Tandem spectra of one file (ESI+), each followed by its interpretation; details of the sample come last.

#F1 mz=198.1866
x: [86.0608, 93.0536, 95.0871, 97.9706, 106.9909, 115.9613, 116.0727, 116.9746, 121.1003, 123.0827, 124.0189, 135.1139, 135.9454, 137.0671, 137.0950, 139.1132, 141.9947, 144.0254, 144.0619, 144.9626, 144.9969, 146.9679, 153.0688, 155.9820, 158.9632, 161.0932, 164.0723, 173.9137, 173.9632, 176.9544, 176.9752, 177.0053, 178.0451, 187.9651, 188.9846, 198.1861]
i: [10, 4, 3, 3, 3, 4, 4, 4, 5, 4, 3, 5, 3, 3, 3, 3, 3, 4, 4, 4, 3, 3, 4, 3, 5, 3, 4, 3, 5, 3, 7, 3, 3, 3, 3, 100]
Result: Losses from the precursor: C3H9N to 139.1132. Elutes at 4.9 min.

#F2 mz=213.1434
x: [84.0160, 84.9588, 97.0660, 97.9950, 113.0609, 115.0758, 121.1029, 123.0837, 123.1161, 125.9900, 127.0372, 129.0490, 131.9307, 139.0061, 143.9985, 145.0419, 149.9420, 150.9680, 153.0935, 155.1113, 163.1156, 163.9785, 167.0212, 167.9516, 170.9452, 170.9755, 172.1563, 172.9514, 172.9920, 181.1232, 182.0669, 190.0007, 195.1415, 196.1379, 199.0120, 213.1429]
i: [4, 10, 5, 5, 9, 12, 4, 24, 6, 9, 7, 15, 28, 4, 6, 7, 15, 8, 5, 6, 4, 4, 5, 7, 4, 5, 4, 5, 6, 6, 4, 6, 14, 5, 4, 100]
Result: Unknown. Elutes at 5.0 min.

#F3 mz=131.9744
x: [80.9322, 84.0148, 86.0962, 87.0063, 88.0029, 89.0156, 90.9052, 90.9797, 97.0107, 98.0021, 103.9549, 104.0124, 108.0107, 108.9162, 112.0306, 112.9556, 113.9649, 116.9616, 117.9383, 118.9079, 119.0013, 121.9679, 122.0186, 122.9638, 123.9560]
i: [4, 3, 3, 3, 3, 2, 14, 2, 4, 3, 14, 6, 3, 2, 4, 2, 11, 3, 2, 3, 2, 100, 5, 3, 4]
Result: Reads as inorganic or metal-containing ion. Confidence 0.80. Elutes at 5.0 min.

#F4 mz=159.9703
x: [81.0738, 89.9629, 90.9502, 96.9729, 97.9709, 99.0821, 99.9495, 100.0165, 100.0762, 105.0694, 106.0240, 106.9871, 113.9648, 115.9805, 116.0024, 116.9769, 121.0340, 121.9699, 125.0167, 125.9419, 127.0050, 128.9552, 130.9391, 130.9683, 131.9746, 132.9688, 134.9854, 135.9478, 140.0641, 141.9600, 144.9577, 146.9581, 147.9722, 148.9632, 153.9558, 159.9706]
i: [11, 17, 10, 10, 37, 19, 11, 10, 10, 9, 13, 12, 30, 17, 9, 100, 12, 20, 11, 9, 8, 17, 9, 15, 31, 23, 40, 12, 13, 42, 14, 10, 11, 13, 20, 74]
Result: Reads as inorganic or metal-containing ion. Confidence 0.65. Elutes at 5.0 min.

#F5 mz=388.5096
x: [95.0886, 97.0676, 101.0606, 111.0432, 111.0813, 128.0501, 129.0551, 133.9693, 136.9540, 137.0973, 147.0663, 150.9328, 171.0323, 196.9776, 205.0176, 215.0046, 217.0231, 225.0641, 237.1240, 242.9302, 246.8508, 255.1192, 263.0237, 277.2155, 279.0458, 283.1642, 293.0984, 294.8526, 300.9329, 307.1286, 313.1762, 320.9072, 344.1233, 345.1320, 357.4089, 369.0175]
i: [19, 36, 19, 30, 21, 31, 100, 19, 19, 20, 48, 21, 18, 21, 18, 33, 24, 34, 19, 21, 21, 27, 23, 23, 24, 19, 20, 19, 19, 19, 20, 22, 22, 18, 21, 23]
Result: Unknown. Elutes at 5.2 min.

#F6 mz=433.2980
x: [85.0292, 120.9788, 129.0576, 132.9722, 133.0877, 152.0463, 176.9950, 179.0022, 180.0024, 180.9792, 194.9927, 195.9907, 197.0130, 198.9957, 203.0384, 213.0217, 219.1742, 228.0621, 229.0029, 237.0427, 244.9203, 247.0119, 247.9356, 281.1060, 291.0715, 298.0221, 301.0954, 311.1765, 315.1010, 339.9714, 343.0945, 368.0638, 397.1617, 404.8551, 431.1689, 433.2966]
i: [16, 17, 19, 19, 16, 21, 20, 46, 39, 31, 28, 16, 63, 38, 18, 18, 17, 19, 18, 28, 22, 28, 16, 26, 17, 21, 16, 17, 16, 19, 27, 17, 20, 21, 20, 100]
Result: No confident match or formula. Elutes at 5.2 min.

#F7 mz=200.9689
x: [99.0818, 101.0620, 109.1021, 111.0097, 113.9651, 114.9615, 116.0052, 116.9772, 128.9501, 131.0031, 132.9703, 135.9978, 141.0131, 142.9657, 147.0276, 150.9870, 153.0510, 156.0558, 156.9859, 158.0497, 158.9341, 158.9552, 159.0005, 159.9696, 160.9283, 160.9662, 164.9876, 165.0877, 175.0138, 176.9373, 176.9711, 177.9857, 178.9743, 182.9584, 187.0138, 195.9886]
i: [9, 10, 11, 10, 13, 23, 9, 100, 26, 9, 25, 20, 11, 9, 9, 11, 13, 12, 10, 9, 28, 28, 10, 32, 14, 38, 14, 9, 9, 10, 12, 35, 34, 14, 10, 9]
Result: Reads as inorganic or metal-containing ion. Confidence 0.65. Elutes at 5.3 min.

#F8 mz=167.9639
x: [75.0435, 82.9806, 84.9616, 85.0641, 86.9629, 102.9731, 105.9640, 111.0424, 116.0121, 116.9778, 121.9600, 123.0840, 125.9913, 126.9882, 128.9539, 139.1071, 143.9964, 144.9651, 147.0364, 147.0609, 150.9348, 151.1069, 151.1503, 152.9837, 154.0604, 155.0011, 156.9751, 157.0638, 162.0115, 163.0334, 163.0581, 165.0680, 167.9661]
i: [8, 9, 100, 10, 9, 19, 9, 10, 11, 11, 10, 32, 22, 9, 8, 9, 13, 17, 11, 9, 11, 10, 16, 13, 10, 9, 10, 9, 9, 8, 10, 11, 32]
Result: Losses from the precursor: CH2O2 to 121.9600. Elutes at 5.3 min.

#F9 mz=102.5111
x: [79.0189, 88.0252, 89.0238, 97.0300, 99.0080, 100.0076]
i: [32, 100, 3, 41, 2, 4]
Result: No confident match or formula. Elutes at 5.4 min.

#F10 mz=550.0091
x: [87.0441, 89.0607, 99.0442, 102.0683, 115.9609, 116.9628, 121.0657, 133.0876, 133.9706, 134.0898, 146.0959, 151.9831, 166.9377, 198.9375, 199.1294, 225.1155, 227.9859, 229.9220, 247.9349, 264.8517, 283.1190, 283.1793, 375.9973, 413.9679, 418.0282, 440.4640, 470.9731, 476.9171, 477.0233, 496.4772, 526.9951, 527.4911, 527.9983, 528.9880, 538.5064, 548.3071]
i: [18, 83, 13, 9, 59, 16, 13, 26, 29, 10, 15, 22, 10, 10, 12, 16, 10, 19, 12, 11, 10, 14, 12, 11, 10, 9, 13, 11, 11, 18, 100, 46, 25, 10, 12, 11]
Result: No annotation. Elutes at 5.5 min.

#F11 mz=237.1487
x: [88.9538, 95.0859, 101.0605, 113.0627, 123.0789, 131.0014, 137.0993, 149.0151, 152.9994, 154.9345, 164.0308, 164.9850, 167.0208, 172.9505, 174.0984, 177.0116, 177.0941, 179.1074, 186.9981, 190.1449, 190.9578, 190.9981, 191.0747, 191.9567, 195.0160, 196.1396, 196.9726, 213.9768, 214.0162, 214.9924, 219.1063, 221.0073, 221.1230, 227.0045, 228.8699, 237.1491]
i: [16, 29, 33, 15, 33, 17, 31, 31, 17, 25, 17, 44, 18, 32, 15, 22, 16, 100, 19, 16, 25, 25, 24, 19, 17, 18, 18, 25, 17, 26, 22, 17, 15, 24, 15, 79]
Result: Tentative composition C14H21O3+. Much of the strong signal is not assigned to this ion. Elutes at 5.5 min.

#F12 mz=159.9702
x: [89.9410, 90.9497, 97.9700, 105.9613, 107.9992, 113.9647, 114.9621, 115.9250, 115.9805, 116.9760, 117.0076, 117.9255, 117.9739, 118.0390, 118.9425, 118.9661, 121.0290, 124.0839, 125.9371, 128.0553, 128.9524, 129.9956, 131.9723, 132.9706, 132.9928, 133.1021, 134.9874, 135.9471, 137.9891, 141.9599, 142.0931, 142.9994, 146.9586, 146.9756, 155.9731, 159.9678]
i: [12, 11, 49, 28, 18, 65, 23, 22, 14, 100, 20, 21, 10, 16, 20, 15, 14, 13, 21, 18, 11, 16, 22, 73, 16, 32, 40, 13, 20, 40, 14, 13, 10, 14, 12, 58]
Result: Losses from the precursor: H2O to 141.9599, CO2 to 115.9805, CH2O2 to 113.9647. Elutes at 5.5 min.

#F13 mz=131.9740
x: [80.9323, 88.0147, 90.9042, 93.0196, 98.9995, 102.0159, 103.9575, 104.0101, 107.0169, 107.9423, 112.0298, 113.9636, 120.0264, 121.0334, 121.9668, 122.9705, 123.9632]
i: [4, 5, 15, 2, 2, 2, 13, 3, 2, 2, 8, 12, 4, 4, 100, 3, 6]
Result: Reads as inorganic or metal-containing ion. Confidence 0.80. Elutes at 5.5 min.

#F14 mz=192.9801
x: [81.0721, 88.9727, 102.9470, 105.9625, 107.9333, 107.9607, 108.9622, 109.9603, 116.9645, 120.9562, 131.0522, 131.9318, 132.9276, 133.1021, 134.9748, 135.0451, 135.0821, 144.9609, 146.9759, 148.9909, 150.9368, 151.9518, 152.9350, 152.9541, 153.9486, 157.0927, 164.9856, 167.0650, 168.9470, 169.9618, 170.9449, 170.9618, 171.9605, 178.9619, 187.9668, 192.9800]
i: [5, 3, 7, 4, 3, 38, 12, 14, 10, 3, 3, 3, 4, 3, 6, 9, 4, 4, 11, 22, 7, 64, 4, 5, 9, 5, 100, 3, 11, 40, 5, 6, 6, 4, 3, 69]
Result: Reads as inorganic or metal-containing ion. Confidence 0.80. Elutes at 5.6 min.

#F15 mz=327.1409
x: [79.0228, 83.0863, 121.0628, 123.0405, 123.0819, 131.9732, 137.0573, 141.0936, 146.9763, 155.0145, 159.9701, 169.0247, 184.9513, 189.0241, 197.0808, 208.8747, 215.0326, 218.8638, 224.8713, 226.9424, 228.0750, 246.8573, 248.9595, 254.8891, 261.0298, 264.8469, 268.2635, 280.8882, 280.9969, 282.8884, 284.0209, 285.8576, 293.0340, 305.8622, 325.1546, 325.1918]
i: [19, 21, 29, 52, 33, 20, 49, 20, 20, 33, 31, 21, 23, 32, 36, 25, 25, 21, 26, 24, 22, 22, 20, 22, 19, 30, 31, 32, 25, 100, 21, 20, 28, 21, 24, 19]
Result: Unassigned. Elutes at 5.6 min.

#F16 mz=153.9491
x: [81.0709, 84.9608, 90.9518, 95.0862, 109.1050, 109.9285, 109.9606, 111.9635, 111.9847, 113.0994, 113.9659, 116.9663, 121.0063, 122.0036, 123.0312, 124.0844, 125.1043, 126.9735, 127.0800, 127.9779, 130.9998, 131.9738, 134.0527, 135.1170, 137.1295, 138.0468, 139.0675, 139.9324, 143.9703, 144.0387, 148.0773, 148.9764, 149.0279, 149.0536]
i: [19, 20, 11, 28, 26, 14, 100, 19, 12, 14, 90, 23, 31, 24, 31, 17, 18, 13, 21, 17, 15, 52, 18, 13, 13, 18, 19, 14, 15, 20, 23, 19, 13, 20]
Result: Losses from the precursor: CO2 to 109.9606. Elutes at 5.7 min.

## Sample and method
MS platform: maXis 4G
Run type: blank
Study: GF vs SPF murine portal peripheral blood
